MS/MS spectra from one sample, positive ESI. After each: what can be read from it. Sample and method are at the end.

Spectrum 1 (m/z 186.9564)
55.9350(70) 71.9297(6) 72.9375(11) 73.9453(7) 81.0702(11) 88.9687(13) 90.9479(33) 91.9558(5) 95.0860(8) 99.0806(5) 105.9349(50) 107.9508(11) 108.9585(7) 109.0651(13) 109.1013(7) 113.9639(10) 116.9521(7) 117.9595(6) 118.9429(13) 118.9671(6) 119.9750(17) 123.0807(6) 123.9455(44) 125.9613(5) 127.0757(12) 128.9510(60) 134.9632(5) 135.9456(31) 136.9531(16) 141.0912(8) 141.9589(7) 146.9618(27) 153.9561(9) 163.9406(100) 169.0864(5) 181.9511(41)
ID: Likely inorganic or metal-containing ion. Confidence 0.80. Retention time: 3.0 min.

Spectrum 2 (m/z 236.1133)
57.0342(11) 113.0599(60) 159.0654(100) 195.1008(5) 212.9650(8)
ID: [M+NH4]+ of C9H14O6; best candidate, uncertain: triacetin, CC(=O)OCC(COC(C)=O)OC(C)=O. Likely class: Carboxylic acids and derivatives. Confidence 0.63. Retention time: 3.0 min.
Ranked candidates for C9H14O6 [M+NH4]+: triacetin, CC(=O)OCC(COC(C)=O)OC(C)=O 63% | 1,1-diacetyloxypropan-2-yl acetate, CC(=O)OC(C)C(OC(C)=O)OC(C)=O 10% | 3,3-diacetyloxypropyl acetate, CC(=O)OCCC(OC(C)=O)OC(C)=O 3% | none of these 24%
Annotated peaks: 57.0342 = C3H5O+ (C6H13NO5 lost) | 113.0599 = C6H9O2+ (C3H9NO4 lost) | 159.0654 = C7H11O4+ (C2H7NO2 lost)

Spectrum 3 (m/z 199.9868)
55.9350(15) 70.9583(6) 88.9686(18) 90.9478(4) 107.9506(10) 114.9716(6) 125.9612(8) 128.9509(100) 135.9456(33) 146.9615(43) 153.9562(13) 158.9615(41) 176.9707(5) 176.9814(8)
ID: Likely inorganic or metal-containing ion. Confidence 0.80. Retention time: 3.0 min.

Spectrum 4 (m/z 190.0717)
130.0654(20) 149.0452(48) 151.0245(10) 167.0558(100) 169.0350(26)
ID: Likely siloxane background ion. Confidence 0.95. Retention time: 3.0 min.

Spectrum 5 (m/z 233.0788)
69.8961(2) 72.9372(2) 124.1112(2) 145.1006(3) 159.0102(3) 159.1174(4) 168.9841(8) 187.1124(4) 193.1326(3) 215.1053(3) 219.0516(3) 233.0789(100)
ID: Composition C11H14NaO4+; not identified further. Another ion of the same compound would help confirm this. Retention time: 3.1 min.

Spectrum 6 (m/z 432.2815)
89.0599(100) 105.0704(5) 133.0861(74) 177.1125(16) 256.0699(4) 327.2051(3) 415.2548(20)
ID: [M+NH4]+ of C18H38O10, probably Nonaethylene glycol, OCCOCCOCCOCCOCCOCCOCCOCCOCCO. Likely class: Organooxygen compounds. Confidence 0.88. Retention time: 3.1 min.
Ranked candidates for C18H38O10 [M+NH4]+: Nonaethylene glycol, OCCOCCOCCOCCOCCOCCOCCOCCOCCO 88% | none of these 12%
Annotated peaks: 89.0599 = C4H9O2+ | 105.0704 = C8H9+ | 133.0861 = C6H13O3+ | 177.1125 = C8H17O4+ | 415.2548 = C18H39O10+ (NH3 lost)

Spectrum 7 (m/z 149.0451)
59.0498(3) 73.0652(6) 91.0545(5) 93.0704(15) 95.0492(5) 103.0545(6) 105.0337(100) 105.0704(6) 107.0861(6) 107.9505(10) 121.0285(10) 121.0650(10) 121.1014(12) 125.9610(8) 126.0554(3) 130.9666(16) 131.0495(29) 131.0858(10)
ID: Small ions: 95.0492 C6H7O+, 73.0652 C4H9O+. Retention time: 3.2 min.

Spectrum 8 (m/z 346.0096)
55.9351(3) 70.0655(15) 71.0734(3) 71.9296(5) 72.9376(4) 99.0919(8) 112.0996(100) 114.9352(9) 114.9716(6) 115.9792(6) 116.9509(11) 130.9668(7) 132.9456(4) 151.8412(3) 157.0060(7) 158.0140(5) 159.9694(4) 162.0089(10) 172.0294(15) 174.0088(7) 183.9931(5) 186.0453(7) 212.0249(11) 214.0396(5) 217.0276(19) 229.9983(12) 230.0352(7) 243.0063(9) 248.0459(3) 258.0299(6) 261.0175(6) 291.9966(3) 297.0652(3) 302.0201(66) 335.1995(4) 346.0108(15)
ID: Likely iron adduct ion: FeC10H14N2O8+. A better scan would help confirm this. Confidence 0.70. Retention time: 3.2 min.

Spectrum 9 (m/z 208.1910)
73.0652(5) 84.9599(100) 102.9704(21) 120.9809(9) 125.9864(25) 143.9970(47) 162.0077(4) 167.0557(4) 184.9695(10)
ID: Tentative composition C10H26NO3+. The call may need more than this one scan. Some main peaks are unassigned, so the spectrum may be mixed. Retention time: 3.2 min.

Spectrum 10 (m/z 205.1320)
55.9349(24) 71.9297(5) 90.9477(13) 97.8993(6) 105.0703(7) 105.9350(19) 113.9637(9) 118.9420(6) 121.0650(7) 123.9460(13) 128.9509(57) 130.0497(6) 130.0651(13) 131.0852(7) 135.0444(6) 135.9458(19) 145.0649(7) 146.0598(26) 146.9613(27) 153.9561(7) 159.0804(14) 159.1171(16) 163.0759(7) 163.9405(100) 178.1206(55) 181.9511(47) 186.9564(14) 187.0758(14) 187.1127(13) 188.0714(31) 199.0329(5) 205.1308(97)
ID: Composition C10H18N2NaO+; not identified further. Another ion of the same compound would help confirm this. Some main peaks are unassigned, so the spectrum may be mixed. Retention time: 3.2 min.

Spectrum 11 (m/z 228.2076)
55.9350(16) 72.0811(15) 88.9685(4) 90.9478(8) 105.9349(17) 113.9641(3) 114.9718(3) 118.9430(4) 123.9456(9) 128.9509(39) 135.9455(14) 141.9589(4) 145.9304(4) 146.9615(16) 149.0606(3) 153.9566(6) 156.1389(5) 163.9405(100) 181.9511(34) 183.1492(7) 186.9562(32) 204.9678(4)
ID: Likely inorganic or metal-containing ion. A better scan would help confirm this. Confidence 0.78. Retention time: 3.3 min.

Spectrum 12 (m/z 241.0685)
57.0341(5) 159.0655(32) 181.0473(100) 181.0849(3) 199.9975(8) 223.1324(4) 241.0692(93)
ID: [M+Na]+ of C9H14O6, probably triacetin, CC(=O)OCC(COC(C)=O)OC(C)=O. Likely class: Glycerolipids. A better scan would help confirm this. Confidence 0.84. Retention time: 3.3 min.
Ranked candidates for C9H14O6 [M+Na]+: triacetin, CC(=O)OCC(COC(C)=O)OC(C)=O 84% | none of these 16%
Annotated peaks: 57.0341 = C3H5O+ (C6H9NaO5 lost) | 159.0655 = C7H11O4+ (C2H3NaO2 lost) | 181.0473 = C7H10NaO4+ (C2H4O2 lost) | 241.0692 = precursor

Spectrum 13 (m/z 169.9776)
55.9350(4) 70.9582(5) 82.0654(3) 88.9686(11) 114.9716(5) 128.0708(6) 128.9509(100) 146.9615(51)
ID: Likely inorganic or metal-containing ion. Confidence 0.80. Retention time: 3.3 min.

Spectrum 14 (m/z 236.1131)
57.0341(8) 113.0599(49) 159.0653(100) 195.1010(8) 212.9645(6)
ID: [M+NH4]+ of C9H14O6; best candidate, uncertain: triacetin, CC(=O)OCC(COC(C)=O)OC(C)=O. Likely class: Carboxylic acids and derivatives. Confidence 0.63. Retention time: 3.4 min.
Ranked candidates for C9H14O6 [M+NH4]+: triacetin, CC(=O)OCC(COC(C)=O)OC(C)=O 63% | 1,1-diacetyloxypropan-2-yl acetate, CC(=O)OC(C)C(OC(C)=O)OC(C)=O 10% | 3,3-diacetyloxypropyl acetate, CC(=O)OCCC(OC(C)=O)OC(C)=O 3% | none of these 24%
Annotated peaks: 57.0341 = C3H5O+ (C6H13NO5 lost) | 113.0599 = C6H9O2+ (C3H9NO4 lost) | 159.0653 = C7H11O4+ (C2H7NO2 lost)

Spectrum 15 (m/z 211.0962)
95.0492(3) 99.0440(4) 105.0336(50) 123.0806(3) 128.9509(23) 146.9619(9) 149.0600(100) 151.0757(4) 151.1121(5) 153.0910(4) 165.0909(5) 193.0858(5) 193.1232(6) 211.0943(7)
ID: [M+H]+ of C11H14O4; best candidate, uncertain: 2-(2-Hydroxyethoxy)ethyl benzoate, O=C(OCCOCCO)c1ccccc1. Likely class: Benzene and substituted derivatives. Confidence 0.55. Retention time: 3.4 min.
Ranked candidates for C11H14O4 [M+H]+: 2-(2-Hydroxyethoxy)ethyl benzoate, O=C(OCCOCCO)c1ccccc1 55% | none of these 45%
Annotated peaks: 99.0440 = C5H7O2+ (C6H8O2 lost) | 105.0336 = C7H5O+ (C4H10O3 lost) | 149.0600 = C9H9O2+ (C2H6O2 lost) | 165.0909 = C10H13O2+ (CH2O2 lost) | 193.0858 = C11H13O3+ (H2O lost) | 211.0943 = precursor

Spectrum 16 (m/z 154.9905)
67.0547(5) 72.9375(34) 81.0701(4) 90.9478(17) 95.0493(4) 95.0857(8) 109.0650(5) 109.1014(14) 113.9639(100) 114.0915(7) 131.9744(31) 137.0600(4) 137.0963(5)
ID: Likely iron adduct ion: FeC4H7N2O+. Confidence 0.96. Retention time: 3.4 min.

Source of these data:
Source: Mus musculus
Mass spectrometer: Q Exactive
Preparation in this study: Microflow LC on a Q Exactive.
Study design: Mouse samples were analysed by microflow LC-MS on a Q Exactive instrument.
Method: microflow LC, Q Exactive
Dataset: 07192021 samples QE data
